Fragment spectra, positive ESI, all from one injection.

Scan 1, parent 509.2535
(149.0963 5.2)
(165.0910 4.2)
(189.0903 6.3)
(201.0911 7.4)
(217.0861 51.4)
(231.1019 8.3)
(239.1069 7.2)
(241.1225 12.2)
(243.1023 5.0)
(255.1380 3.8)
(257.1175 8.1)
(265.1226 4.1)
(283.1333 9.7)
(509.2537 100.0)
Tentative formulas, best first: C30H37O7+ (score 0.89, explains 95%). Assuming C30H37O7+: fragments: 283.1333 C18H19O3+, 265.1226 C18H17O2+, 257.1175 C16H17O3+, 255.1380 C17H19O2+, 243.1023 C15H15O3+, 241.1225 C16H17O2+, 239.1069 C16H15O2+, 231.1019 C14H15O3+, 217.0861 C13H13O3+, 201.0911 C13H13O2+, 165.0910 C10H13O2+, 149.0963 C10H13O+. Retention time: 197 s.

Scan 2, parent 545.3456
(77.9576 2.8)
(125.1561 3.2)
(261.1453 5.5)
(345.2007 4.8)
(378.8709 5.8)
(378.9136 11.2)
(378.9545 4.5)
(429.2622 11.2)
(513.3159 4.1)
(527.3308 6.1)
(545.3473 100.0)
Composition C30H50NaO7+; not identified further. This scan alone may not settle the call. Retention time: 200 s.

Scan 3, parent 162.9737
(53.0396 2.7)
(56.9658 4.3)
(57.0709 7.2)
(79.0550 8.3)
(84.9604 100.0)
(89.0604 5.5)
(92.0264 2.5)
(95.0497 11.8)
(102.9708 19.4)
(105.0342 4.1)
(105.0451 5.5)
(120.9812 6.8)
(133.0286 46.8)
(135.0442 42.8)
Likely calcium adduct ion: CaC3H7O3S+. Retention time: 211 s.

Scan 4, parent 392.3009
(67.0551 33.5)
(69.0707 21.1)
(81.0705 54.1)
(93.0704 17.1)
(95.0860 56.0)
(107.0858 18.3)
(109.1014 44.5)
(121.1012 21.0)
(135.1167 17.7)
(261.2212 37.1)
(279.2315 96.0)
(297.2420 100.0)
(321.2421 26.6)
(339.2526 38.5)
Ion C20H42NO6+, likely [M+NH4]+ of C20H38O6; structure open. Retention time: 215 s.
Peak formulas, by exact mass: m/z 67.0551 C5H7+; m/z 69.0707 C5H9+; m/z 81.0705 C6H9+; m/z 93.0704 C7H9+; m/z 95.0860 C7H11+; m/z 107.0858 C8H11+; m/z 109.1014 C8H13+; m/z 121.1012 C9H13+; m/z 135.1167 C10H15+; m/z 261.2212 C18H29O+

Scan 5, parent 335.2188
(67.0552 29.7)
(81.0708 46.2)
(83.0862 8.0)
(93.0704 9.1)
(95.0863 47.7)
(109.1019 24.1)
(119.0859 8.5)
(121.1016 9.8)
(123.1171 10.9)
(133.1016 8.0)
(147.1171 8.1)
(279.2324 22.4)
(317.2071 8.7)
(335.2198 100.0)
Ion C18H32NaO4+, likely [M+Na]+ of C18H32O4; structure open. Retention time: 217 s.
Peak formulas, by exact mass: m/z 67.0552 C5H7+; m/z 81.0708 C6H9+; m/z 83.0862 C6H11+; m/z 93.0704 C7H9+; m/z 95.0863 C7H11+; m/z 109.1019 C8H13+; m/z 119.0859 C9H11+; m/z 121.1016 C9H13+; m/z 123.1171 C9H15+; m/z 133.1016 C10H13+; m/z 147.1171 C11H15+; m/z 335.2198 C18H32NaO4+ precursor

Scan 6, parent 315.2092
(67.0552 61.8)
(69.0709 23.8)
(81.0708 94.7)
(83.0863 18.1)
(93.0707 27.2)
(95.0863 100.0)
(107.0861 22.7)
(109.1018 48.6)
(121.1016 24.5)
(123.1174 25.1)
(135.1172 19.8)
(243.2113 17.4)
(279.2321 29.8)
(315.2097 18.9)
Fragments with one fitting formula: 135.1172 C10H15+, 123.1174 C9H15+, 121.1016 C9H13+, 109.1018 C8H13+, 107.0861 C8H11+, 95.0863 C7H11+, 93.0707 C7H9+, 83.0863 C6H11+, 81.0708 C6H9+. Retention time: 218 s.

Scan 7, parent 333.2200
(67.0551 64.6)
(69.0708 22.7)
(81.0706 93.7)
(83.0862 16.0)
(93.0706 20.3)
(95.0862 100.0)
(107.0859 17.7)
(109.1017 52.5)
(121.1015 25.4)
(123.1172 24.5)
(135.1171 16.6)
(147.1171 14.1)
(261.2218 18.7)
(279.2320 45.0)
Fragments with one fitting formula: 147.1171 C11H15+, 135.1171 C10H15+, 123.1172 C9H15+, 121.1015 C9H13+, 109.1017 C8H13+, 107.0859 C8H11+, 95.0862 C7H11+, 93.0706 C7H9+, 83.0862 C6H11+, 81.0706 C6H9+. Retention time: 218 s.

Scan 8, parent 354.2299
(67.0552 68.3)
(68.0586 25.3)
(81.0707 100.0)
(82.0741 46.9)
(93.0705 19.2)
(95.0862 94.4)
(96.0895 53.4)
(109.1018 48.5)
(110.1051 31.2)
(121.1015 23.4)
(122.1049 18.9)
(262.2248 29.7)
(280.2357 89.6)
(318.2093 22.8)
Precursor loses 2 H2O to 318.2093. Fragments with one fitting formula: 121.1015 C9H13+, 109.1018 C8H13+, 95.0862 C7H11+, 93.0705 C7H9+, 81.0707 C6H9+. Retention time: 218 s.

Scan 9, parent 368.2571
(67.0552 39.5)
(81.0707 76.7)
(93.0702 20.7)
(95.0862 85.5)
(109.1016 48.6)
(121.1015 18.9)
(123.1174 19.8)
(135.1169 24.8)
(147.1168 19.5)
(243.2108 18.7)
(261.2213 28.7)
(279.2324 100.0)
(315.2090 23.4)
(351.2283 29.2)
Tentative formulas, best first: C24H34NO2+ (score 0.30, explains 81%). Fragments with one fitting formula: 147.1168 C11H15+, 135.1169 C10H15+, 123.1174 C9H15+, 121.1015 C9H13+, 109.1016 C8H13+, 95.0862 C7H11+, 93.0702 C7H9+, 81.0707 C6H9+. Retention time: 218 s.

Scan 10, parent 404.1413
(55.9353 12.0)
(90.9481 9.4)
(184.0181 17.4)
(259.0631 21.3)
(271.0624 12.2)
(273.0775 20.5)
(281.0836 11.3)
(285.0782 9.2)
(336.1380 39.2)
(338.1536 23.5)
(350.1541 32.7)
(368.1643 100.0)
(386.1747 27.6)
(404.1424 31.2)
Ion formula probably C25H23ClNO2+. Retention time: 219 s.

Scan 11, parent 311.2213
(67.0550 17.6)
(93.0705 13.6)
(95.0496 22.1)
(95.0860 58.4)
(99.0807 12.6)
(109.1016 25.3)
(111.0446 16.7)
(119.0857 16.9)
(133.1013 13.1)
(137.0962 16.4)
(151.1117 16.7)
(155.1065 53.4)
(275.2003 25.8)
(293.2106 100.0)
Composition C18H31O4+; not identified further. Retention time: 220 s.
Peak formulas, by exact mass: m/z 67.0550 C5H7+; m/z 93.0705 C7H9+; m/z 95.0496 C6H7O+; m/z 95.0860 C7H11+; m/z 99.0807 C6H11O+; m/z 109.1016 C8H13+; m/z 111.0446 C6H7O2+; m/z 119.0857 C9H11+; m/z 133.1013 C10H13+; m/z 137.0962 C9H13O+; m/z 151.1117 C10H15O+; m/z 155.1065 C9H15O2+

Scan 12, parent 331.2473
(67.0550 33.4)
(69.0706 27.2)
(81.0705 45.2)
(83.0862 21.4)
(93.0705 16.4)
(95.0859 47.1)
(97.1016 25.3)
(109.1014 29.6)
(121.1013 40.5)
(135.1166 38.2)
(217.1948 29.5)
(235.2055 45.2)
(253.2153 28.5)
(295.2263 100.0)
Ion C18H35O5+, likely [M+H]+ of C18H34O5; structure open. Retention time: 227 s.
Peak formulas, by exact mass: m/z 67.0550 C5H7+; m/z 69.0706 C5H9+; m/z 81.0705 C6H9+; m/z 83.0862 C6H11+; m/z 93.0705 C7H9+; m/z 95.0859 C7H11+; m/z 97.1016 C7H13+; m/z 109.1014 C8H13+; m/z 121.1013 C9H13+; m/z 135.1166 C10H15+; m/z 217.1948 C16H25+; m/z 235.2055 C16H27O+ (loss of C2H8O4)

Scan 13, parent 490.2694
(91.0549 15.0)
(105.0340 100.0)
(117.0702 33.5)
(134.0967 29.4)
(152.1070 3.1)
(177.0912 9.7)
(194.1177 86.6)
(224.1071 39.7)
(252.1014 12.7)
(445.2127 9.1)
Ion formula probably C29H36N3O4+. Retention time: 228 s.
Peak formulas, by exact mass: m/z 91.0549 C7H7+; m/z 105.0340 C7H5O+; m/z 117.0702 C9H9+; m/z 134.0967 C9H12N+; m/z 177.0912 C11H13O2+; m/z 194.1177 C11H16NO2+; m/z 224.1071 C15H14NO+; m/z 445.2127 C27H29N2O4+ (loss of C2H7N)

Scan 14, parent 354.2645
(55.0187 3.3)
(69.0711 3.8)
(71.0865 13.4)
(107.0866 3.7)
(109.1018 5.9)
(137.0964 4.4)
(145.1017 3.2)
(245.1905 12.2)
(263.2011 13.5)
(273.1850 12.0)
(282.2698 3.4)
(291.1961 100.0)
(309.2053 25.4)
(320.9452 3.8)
Ion C20H36NO4+, likely [M+NH4]+ of C20H32O4; structure open. Retention time: 233 s.
Peak formulas, by exact mass: m/z 71.0865 C5H11+; m/z 109.1018 C8H13+; m/z 137.0964 C9H13O+; m/z 245.1905 C17H25O+; m/z 263.2011 C17H27O2+ (loss of C3H9NO2); m/z 273.1850 C18H25O2+ (loss of C2H11NO2); m/z 291.1961 C18H27O3+ (loss of C2H9NO)

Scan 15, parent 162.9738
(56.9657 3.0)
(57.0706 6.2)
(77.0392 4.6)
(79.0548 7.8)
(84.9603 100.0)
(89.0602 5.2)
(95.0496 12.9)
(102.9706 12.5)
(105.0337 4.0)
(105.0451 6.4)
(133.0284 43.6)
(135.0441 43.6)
Likely calcium adduct ion: CaC3H7O3S+. Retention time: 243 s.

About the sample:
Sample origin: Euonymus indicus
Instrument: Q Exactive
Sample: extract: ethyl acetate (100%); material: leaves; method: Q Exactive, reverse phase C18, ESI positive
Study: sdiv ecometabolomics toydataset
MassIVE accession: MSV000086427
